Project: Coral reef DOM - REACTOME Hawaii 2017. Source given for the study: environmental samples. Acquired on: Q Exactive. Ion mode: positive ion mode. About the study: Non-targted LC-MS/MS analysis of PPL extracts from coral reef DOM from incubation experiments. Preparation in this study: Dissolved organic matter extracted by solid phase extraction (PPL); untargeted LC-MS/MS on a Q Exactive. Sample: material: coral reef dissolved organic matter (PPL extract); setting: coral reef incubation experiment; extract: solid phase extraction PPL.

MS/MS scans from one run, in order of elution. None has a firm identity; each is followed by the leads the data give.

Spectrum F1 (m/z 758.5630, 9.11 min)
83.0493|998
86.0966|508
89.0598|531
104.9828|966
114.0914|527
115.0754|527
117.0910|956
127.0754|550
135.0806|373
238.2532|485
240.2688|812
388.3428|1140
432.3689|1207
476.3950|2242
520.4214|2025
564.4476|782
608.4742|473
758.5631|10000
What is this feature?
Fragments with one fitting formula: 135.0806 C9H11O+, 127.0754 C7H11O2+, 117.0910 C6H13O2+, 114.0914 C6H12NO+, 89.0598 C4H9O2+, 86.0966 C5H12N+, 83.0493 C5H7O+. Often a marker: 89.0598 (polyethylene glycol unit), 86.0966 (leucine or isoleucine immonium); isomers are possible. No formula scored well. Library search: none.

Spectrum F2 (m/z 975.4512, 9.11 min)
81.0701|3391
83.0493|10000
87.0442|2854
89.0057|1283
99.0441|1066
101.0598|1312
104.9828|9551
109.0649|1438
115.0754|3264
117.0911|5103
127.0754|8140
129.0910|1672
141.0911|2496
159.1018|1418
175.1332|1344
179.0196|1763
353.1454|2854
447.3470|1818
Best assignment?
Fragments with one fitting formula: 159.1018 C8H15O3+, 141.0911 C8H13O2+, 129.0910 C7H13O2+, 127.0754 C7H11O2+, 117.0911 C6H13O2+, 115.0754 C6H11O2+, 109.0649 C7H9O+, 101.0598 C5H9O2+, 99.0441 C5H7O2+, 87.0442 C4H7O2+, 83.0493 C5H7O+, 81.0701 C6H9+. No formula scored well. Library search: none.

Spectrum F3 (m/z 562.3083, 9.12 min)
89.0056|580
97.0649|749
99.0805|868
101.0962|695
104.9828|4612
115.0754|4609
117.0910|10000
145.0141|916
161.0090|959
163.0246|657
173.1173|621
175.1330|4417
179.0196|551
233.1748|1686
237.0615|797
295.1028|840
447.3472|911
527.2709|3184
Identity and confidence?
Fragments with one fitting formula: 117.0910 C6H13O2+, 115.0754 C6H11O2+, 101.0962 C6H13O+, 99.0805 C6H11O+, 97.0649 C6H9O+. No formula scored well. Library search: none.

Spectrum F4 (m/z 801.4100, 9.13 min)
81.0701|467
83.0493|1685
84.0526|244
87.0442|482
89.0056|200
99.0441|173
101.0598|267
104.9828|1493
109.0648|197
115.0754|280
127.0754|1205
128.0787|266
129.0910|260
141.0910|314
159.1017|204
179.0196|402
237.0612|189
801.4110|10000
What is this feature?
Fragments with one fitting formula: 159.1017 C8H15O3+, 129.0910 C7H13O2+, 127.0754 C7H11O2+, 115.0754 C6H11O2+, 109.0648 C7H9O+, 101.0598 C5H9O2+, 99.0441 C5H7O2+, 87.0442 C4H7O2+, 83.0493 C5H7O+, 81.0701 C6H9+. No formula scored well. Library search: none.

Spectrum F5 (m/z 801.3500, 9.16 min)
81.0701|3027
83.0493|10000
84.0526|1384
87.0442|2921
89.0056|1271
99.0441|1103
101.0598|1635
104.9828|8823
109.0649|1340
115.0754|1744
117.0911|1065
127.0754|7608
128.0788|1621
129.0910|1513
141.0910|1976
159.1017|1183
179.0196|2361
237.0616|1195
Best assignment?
Fragments with one fitting formula: 159.1017 C8H15O3+, 127.0754 C7H11O2+, 117.0911 C6H13O2+, 115.0754 C6H11O2+, 109.0649 C7H9O+, 101.0598 C5H9O2+, 99.0441 C5H7O2+, 87.0442 C4H7O2+, 83.0493 C5H7O+, 81.0701 C6H9+. No formula scored well. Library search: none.

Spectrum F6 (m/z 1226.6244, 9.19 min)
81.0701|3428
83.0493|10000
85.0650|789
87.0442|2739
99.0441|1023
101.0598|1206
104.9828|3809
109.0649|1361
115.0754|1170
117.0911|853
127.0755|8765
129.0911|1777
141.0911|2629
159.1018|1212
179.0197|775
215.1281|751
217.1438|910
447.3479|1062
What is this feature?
Fragments with one fitting formula: 159.1018 C8H15O3+, 141.0911 C8H13O2+, 129.0911 C7H13O2+, 127.0755 C7H11O2+, 117.0911 C6H13O2+, 115.0754 C6H11O2+, 109.0649 C7H9O+, 101.0598 C5H9O2+, 99.0441 C5H7O2+, 87.0442 C4H7O2+, 85.0650 C5H9O+, 83.0493 C5H7O+, 81.0701 C6H9+. No formula scored well. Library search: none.

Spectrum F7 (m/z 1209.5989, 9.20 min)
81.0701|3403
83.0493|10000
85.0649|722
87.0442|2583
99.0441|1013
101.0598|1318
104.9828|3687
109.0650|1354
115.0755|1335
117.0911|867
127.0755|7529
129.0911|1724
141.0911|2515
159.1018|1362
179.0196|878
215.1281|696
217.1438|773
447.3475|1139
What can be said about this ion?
Fragments with one fitting formula: 159.1018 C8H15O3+, 141.0911 C8H13O2+, 129.0911 C7H13O2+, 127.0755 C7H11O2+, 117.0911 C6H13O2+, 115.0755 C6H11O2+, 109.0650 C7H9O+, 101.0598 C5H9O2+, 99.0441 C5H7O2+, 87.0442 C4H7O2+, 85.0649 C5H9O+, 83.0493 C5H7O+, 81.0701 C6H9+. No formula scored well. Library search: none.

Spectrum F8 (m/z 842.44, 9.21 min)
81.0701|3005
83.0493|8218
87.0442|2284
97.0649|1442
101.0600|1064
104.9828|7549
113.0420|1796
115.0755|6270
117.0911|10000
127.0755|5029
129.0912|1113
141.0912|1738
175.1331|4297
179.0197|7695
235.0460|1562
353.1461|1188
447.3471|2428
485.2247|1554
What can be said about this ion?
Fragments with one fitting formula: 141.0912 C8H13O2+, 129.0912 C7H13O2+, 127.0755 C7H11O2+, 117.0911 C6H13O2+, 115.0755 C6H11O2+, 101.0600 C5H9O2+, 97.0649 C6H9O+, 87.0442 C4H7O2+, 83.0493 C5H7O+, 81.0701 C6H9+. No formula scored well. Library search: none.

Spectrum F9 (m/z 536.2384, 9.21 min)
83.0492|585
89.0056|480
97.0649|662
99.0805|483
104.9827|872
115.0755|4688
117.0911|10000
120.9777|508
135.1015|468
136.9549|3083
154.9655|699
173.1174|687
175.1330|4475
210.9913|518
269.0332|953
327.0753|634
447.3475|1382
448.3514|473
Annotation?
Fragments with one fitting formula: 173.1174 C9H17O3+, 117.0911 C6H13O2+, 115.0755 C6H11O2+, 97.0649 C6H9O+, 83.0492 C5H7O+. No formula scored well. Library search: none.

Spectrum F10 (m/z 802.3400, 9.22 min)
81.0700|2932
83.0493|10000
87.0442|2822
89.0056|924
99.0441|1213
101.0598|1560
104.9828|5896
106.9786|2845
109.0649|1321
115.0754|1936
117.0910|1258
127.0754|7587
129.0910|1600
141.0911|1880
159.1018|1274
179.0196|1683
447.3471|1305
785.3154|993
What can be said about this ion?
Fragments with one fitting formula: 159.1018 C8H15O3+, 141.0911 C8H13O2+, 127.0754 C7H11O2+, 117.0910 C6H13O2+, 115.0754 C6H11O2+, 109.0649 C7H9O+, 101.0598 C5H9O2+, 99.0441 C5H7O2+, 87.0442 C4H7O2+, 83.0493 C5H7O+, 81.0700 C6H9+. No formula scored well. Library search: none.

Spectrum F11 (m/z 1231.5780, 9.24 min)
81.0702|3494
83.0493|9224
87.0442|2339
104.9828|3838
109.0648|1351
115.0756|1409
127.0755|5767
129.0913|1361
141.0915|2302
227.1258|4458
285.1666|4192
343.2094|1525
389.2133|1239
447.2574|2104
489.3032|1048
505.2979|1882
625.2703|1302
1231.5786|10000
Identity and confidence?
Fragments with one fitting formula: 141.0915 C8H13O2+, 129.0913 C7H13O2+, 127.0755 C7H11O2+, 115.0756 C6H11O2+, 109.0648 C7H9O+, 87.0442 C4H7O2+, 83.0493 C5H7O+, 81.0702 C6H9+. No formula scored well. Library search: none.

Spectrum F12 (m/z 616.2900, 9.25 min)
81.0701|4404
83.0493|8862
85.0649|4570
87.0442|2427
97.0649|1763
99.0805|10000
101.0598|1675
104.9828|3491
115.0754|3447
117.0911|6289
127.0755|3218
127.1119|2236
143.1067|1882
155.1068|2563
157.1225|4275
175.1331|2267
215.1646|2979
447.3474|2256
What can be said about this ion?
Fragments with one fitting formula: 157.1225 C9H17O2+, 155.1068 C9H15O2+, 143.1067 C8H15O2+, 127.1119 C8H15O+, 127.0755 C7H11O2+, 117.0911 C6H13O2+, 115.0754 C6H11O2+, 101.0598 C5H9O2+, 99.0805 C6H11O+, 97.0649 C6H9O+, 87.0442 C4H7O2+, 85.0649 C5H9O+, 83.0493 C5H7O+, 81.0701 C6H9+. No formula scored well. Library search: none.

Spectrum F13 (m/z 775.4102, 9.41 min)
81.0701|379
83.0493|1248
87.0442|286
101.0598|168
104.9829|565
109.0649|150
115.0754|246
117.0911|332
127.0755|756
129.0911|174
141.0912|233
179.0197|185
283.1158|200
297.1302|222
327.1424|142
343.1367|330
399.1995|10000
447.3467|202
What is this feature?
Fragments with one fitting formula: 127.0755 C7H11O2+, 83.0493 C5H7O+. No formula scored well. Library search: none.

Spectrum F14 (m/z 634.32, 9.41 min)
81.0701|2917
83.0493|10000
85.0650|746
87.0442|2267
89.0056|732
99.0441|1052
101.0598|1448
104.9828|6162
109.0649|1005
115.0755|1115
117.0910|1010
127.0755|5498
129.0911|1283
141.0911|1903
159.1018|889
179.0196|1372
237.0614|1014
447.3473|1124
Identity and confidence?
Fragments with one fitting formula: 159.1018 C8H15O3+, 141.0911 C8H13O2+, 129.0911 C7H13O2+, 127.0755 C7H11O2+, 117.0910 C6H13O2+, 115.0755 C6H11O2+, 109.0649 C7H9O+, 101.0598 C5H9O2+, 99.0441 C5H7O2+, 87.0442 C4H7O2+, 85.0650 C5H9O+, 83.0493 C5H7O+, 81.0701 C6H9+. No formula scored well. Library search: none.

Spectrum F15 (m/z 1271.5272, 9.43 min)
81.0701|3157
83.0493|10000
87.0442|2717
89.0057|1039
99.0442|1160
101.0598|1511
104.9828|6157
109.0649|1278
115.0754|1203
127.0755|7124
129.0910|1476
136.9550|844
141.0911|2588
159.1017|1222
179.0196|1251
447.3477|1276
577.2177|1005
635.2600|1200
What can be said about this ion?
Fragments with one fitting formula: 159.1017 C8H15O3+, 141.0911 C8H13O2+, 129.0910 C7H13O2+, 127.0755 C7H11O2+, 115.0754 C6H11O2+, 109.0649 C7H9O+, 101.0598 C5H9O2+, 99.0442 C5H7O2+, 87.0442 C4H7O2+, 83.0493 C5H7O+, 81.0701 C6H9+. No formula scored well. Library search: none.
